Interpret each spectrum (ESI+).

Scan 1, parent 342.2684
strong (>25%):
85.030 [C4H5O2+]; 105.035 [C7H5O+]; 163.077 [C10H11O2+]
weak (<25%):
97.067 [C6H9O+]; 106.041; 107.088 [C8H11+]; 121.101 [C9H13+]; 123.080 [C8H11O+]; 144.105; 163.150 [C12H19+]; 215.028; 240.236 [C15H30NO+]; 283.194 [C16H27O4+ loss of C3H9N]; 342.268 [C19H36NO4+ precursor]
What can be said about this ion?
Tentatively the lipid CAR 12:1 (C19H36NO4, [M]+). Elutes at 309 s.

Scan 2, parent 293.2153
strong (>25%):
95.051 [C6H7O+]; 151.114 [C10H15O+]; 293.215 [C18H29O3+ precursor]
weak (<25%):
91.056 [C7H7+]; 93.072; 95.088 [C7H11+]; 105.071 [C8H9+]; 121.067; 133.103 [C10H13+]; 135.118 [C10H15+]; 137.099; 145.103 [C11H13+]; 161.097 [C11H13O+]; 163.114 [C11H15O+]
Identity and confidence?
Composition C18H29O3+; not identified further. This scan alone may not settle the call. Elutes at 373 s.

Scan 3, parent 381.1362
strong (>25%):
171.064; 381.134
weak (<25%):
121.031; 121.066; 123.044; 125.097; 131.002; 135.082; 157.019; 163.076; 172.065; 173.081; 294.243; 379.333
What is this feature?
Ranked ion formulas (unconfirmed): C14H25N2O8S+ (87% of fragment height). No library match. Elutes at 348 s.

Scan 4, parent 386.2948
strong (>25%):
95.087 [C7H11+]; 109.103 [C8H13+]; 165.166 [C12H21+]; 183.177 [C12H23O+]; 386.294 [C21H40NO5+ precursor]
weak (<25%):
81.072 [C6H9+]; 83.088 [C6H11+]; 85.031 [C4H5O2+]; 97.103 [C7H13+]; 123.117 [C9H15+]; 144.103 [C7H14NO2+]; 184.179; 189.162; 327.220 [C18H31O5+ loss of C3H9N]
What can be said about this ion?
Ion C21H40NO5+, likely [M+H]+ of C21H39NO5; structure open. Elutes at 316 s.

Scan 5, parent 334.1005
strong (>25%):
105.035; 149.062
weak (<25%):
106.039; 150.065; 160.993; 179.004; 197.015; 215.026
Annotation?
No formula scored well. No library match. Elutes at 359 s.

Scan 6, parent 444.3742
strong (>25%):
85.030 [C4H5O2+]; 444.373 [C25H50NO5+ precursor]
weak (<25%):
86.033; 95.088; 105.037; 121.103 [C9H13+]; 139.006; 144.104 [C7H14NO2+]; 149.063; 163.077 [C10H11O2+]; 175.031; 283.195; 353.206; 367.288 [C22H39O4+ loss of C3H11NO]
Best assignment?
Likely the lipid CAR 18:0;O (C25H49NO5, [M+H]+). This scan alone may not settle the call. Elutes at 353 s.

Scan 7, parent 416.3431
strong (>25%):
85.030 [C4H5O2+]; 416.341 [C23H46NO5+ precursor]
weak (<25%):
97.068; 105.037; 107.088 [C8H11+]; 121.102 [C9H13+]; 135.120; 139.009; 144.105 [C7H14NO2+]; 159.119 [C12H15+]; 225.045; 237.226; 339.257 [C20H35O4+ loss of C3H11NO]; 340.258
Annotation?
Likely the lipid CAR 16:0;O (C23H45NO5, [M+H]+). This scan alone may not settle the call. Elutes at 325 s.

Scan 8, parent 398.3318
strong (>25%):
85.030 [C4H5O2+]; 398.332 [C23H44NO4+ precursor]
weak (<25%):
83.086 [C6H11+]; 95.087 [C7H11+]; 105.037; 131.004; 144.104 [C7H14NO2+]; 149.062 [C9H9O2+]; 157.017; 163.075 [C10H11O2+]; 197.015; 215.025; 237.224 [C16H29O+]; 339.261
Which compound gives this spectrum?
Tentative composition C23H44NO4+. Likely class: Fatty Acyls. Elutes at 378 s.

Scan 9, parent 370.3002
strong (>25%):
85.030 [C4H5O2+]; 370.301 [C21H40NO4+ precursor]
weak (<25%):
81.072; 83.086; 86.034; 95.087; 97.067; 109.103; 121.104; 135.119 [C10H15+]; 144.104 [C7H14NO2+]; 191.181 [C14H23+]; 209.192 [C14H25O+]; 311.226 [C18H31O4+ loss of C3H9N]
Identity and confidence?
Tentative composition C21H40NO4+. Likely class: Fatty Acyls. This scan alone may not settle the call. Elutes at 347 s.

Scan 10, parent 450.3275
strong (>25%):
158.083 [C7H12NO3+ from *C(C)CCC(=O)NCC(=O)O]; 201.166 [C15H21+]; 215.182 [C16H23+]; 321.262; 339.273 [C24H35O+]; 414.306 [C26H40NO3+ loss of 2 H2O]; 415.309
weak (<25%):
159.119 [C12H15+]; 161.134 [C12H17+]; 163.114 [C11H15O+]; 175.150 [C13H19+]; 177.129 [C12H17O+]; 189.166 [C14H21+]; 340.277
Best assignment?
[M+H]+ of C26H43NO5, probably Glycoursodeoxycholic acid, CC(CCC(=O)NCC(=O)O)C1CCC2C3C(O)CC4CC(O)CCC4(C)C3CCC12C. Likely class: Steroids and steroid derivatives. Elutes at 318 s.
Chance of each structure for C26H43NO5 [M+H]+: Glycoursodeoxycholic acid, CC(CCC(=O)NCC(=O)O)C1CCC2C3C(O)CC4CC(O)CCC4(C)C3CCC12C, p=84%; glycodeoxycholic acid, CC(CCC(=O)NCC(=O)O)C1CCC2C3CCC4CC(O)CCC4(C)C3CC(O)C12C, p=3%; other, p=13%

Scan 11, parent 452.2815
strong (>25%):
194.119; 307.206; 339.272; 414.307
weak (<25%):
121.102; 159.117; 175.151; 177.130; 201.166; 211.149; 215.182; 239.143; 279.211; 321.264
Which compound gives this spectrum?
No formula scored well. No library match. Elutes at 323 s.

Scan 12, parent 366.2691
strong (>25%):
85.030 [C4H5O2+]; 366.270 [C21H36NO4+ precursor]
weak (<25%):
81.071 [C6H9+]; 91.057; 93.071 [C7H9+]; 95.087 [C7H11+]; 107.088 [C8H11+]; 111.055; 121.104 [C9H13+]; 144.103 [C7H14NO2+]; 153.103; 157.018; 161.134 [C12H17+]; 221.169
Identity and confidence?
Tentatively the lipid CAR 14:3 (C21H35NO4, [M+H]+). Elutes at 310 s.

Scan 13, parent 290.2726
strong (>25%):
242.251 [C15H32NO+ loss of CH4O2]; 290.272 [C16H36NO3+ precursor]
weak (<25%):
88.077 [C4H10NO+]; 118.088 [C5H12NO2+]; 131.008; 243.253; 272.259 [C16H34NO2+ loss of H2O]
Best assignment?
Ion C16H36NO3+, likely [M+H]+ of C16H35NO3; structure open. This scan alone may not settle the call. Elutes at 315 s.
Chance of each structure for C16H35NO3 [M+H]+: N,N-bis(2-hydroxyethyl)dodecan-1-amine oxide, CCCCCCCCCCCC[N+]([O-])(CCO)CCO, p=30%; other, p=70%

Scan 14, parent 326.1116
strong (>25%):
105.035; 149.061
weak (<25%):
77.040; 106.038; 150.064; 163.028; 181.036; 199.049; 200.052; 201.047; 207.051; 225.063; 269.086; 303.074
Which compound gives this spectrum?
Ranked ion formulas (unconfirmed): C11H20NO10+ (84% of fragment height). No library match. Elutes at 361 s.

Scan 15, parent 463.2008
strong (>25%):
463.199 [C22H32NaO9+ precursor]
weak (<25%):
85.029 [C4H5O2+]; 133.102 [C10H13+]; 135.117 [C10H15+]; 145.103 [C11H13+]; 147.118 [C11H15+]; 175.152; 233.080; 243.088; 347.115 [C16H20NaO7+]; 348.123; 405.189; 460.368; 461.293
What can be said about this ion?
Tentative composition C22H32NaO9+. This scan alone may not settle the call. Elutes at 321 s.

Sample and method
Organism: Homo sapiens
Instrument: maXis
Material: milk feed
Method: C18 RP-UHPLC, positive mode, Bruker maXis
Clinical group: preterm infant
Data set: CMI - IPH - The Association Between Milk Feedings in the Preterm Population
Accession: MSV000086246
